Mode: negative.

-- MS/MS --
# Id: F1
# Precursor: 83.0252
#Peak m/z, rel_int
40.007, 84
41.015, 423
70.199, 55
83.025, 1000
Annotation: C3H3N2O-; most likely C3H4N2O as [M-H]-. No structure assigned. RT 10.0 min. Collision energy 77.
Possible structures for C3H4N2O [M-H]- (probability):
- N-cyanoacetamide, CC(=O)NC#N, p=0.45
- none of these, p=0.55

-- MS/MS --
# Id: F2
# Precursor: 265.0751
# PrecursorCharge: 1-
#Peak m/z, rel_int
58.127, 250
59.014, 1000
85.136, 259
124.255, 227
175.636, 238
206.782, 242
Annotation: Ion formula probably C10H17O6S-. This scan alone may not settle the call. Much of the strong signal is not assigned to this ion. RT 10.0 min. Collision energy 77.

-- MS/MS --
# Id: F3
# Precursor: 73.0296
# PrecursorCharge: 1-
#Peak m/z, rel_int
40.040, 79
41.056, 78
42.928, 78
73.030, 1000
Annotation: Ion formula C3H5O2-; adduct and structure open. RT 10.0 min. Collision energy 77.

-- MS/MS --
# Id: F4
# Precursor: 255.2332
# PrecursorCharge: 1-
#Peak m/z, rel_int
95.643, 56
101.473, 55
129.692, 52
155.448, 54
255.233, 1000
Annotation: Ion formula C16H31O2-; adduct and structure open. This scan alone may not settle the call. RT 10.0 min. Collision energy 77.

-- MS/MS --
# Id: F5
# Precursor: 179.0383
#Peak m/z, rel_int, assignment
59.014, 699, C2H3O2- (loss of C4H8O2S)
85.030, 1000, C4H5O2- (loss of C2H6O2S)
115.947, 570, 
Annotation: C6H11O4S-; most likely C6H12O4S as [M-H]-. No structure assigned. The spectrum may be mixed. RT 10.0 min. Collision energy 77.
Possible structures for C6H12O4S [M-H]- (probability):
- OCC(O)C1CC(O)C(S)O1 (in silico), p=0.07
- 2,4,5,6-tetrahydroxyhexane-3-thione, CC(O)C(=S)C(O)C(O)CO, p=0.04
- none of these, p=0.89

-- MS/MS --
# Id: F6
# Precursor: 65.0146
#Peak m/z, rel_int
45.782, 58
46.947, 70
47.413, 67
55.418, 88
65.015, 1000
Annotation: Ion formula C3HN2-; adduct and structure open. This scan alone may not settle the call. RT 10.0 min. Collision energy 77.

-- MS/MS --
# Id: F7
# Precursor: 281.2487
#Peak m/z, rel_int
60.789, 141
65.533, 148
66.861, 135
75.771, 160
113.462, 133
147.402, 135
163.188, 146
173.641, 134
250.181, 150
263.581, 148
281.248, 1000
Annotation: Ion formula C18H33O2-; adduct and structure open. This scan alone may not settle the call. Much of the strong signal is not assigned to this ion. RT 10.0 min. Collision energy 77.

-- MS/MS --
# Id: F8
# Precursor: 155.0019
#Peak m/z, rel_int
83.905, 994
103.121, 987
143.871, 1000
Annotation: Ion formula probably C3H7O5S-. This scan alone may not settle the call. Much of the strong signal is not assigned to this ion. RT 10.0 min. Collision energy 77.

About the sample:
Acquired on: Thermo Orbitrap Exploris 240
Preparation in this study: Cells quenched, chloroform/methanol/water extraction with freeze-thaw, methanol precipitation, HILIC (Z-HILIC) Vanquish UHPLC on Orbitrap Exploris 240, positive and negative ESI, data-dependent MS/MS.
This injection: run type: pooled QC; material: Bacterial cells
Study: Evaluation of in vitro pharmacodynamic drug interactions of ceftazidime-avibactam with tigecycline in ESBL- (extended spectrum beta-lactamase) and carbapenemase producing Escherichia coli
